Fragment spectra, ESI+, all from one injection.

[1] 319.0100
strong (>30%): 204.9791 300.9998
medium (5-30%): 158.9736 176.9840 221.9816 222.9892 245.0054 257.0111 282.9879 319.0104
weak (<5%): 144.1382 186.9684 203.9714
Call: Likely iron adduct ion: FeC10H15O8+. (p = 0.58). It comes off at 6.9 min.

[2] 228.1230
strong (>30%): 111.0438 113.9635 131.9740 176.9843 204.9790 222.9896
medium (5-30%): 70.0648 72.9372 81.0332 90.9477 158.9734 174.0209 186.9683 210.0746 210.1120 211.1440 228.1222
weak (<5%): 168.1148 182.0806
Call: Best ion formula, uncertain: C11H18NO4+. A better scan would help confirm this. It comes off at 7.0 min.

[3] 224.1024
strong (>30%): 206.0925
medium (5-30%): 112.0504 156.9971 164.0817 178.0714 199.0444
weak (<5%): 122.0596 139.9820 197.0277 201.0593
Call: C10H14N3O3+; most likely C10H13N3O3 as [M+H]+. No structure assigned. (p = 0.76). It comes off at 7.0 min.
Peak assignments: 112.0504 = C4H6N3O+; 164.0817 = C8H10N3O+ (C2H4O2 lost); 206.0925 = C10H12N3O2+ (H2O lost)

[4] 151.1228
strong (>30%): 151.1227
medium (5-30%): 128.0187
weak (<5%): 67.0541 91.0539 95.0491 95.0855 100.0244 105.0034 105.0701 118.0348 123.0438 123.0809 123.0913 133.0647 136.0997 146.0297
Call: Composition C9H15N2+; not identified further. This ion alone may not settle the call. It comes off at 7.0 min.

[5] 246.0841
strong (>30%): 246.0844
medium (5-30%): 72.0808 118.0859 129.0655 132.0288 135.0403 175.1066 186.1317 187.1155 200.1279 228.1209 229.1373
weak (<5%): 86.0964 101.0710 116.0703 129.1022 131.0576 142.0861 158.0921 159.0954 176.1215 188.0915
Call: Composition C10H13N3NaO3+; not identified further. This ion alone may not settle the call. It comes off at 7.0 min.

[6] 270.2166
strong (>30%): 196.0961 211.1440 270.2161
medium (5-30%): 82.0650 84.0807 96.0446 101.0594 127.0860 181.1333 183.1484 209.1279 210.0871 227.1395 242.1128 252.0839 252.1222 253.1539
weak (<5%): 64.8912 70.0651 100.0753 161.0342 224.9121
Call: Precursor loses C3H9N to 211.1440. Fragments with one fitting formula: 127.0860 C6H11N2O+, 101.0594 C5H9O2+, 100.0753 C5H10NO+, 96.0446 C5H6NO+, 84.0807 C5H10N+, 82.0650 C5H8N+, 70.0651 C4H8N+. It comes off at 7.0 min.

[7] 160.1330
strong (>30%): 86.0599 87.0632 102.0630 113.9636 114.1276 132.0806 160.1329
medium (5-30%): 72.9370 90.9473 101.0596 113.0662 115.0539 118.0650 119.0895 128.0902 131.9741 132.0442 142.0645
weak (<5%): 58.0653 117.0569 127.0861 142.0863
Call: Composition C8H18NO2+; not identified further. It comes off at 7.1 min.

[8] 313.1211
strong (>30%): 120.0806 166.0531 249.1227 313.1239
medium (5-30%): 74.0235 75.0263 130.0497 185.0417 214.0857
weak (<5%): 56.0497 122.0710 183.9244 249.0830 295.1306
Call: [M+H]+ of C14H20N2O4S; a weak lead is CS(=O)CCC(NC(=O)C(N)Cc1ccccc1)C(=O)O or something close to it. (p = 0.65). It comes off at 7.2 min.
Candidates for C14H20N2O4S [M+H]+, with the chance of each: CS(=O)CCC(NC(=O)C(N)Cc1ccccc1)C(=O)O, p=65%; something else, p=35%
Peak assignments: 56.0497 = C3H6N+; 74.0235 = C2H4NO2+; 75.0263 = C3H7S+; 120.0806 = C8H10N+; 130.0497 = C5H8NO3+; 166.0531 = C5H12NO3S+; 185.0417 = C12H9S+; 214.0857 = C13H12NO2+ (CH9NO2S lost); 249.1227 = C13H17N2O3+ (CH4OS lost); 313.1239 = precursor

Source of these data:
Source: Homo sapiens
Preparation in this study: UHPLC-MS/MS on Vanquish with Q-Exactive Orbitrap, positive polarity, data-dependent MS2 with different intensity/exclusion settings (IE0, IE1, IE2); pooled reference materials.
This injection: method: LC-MS/MS positive, data-dependent MS2 setting IE2; material: stool; extract: lyophilized; treatment: omnivore diet
Title: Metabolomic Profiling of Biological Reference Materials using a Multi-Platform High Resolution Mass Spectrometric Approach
Tags: Metabolomics, Biofluid
Repository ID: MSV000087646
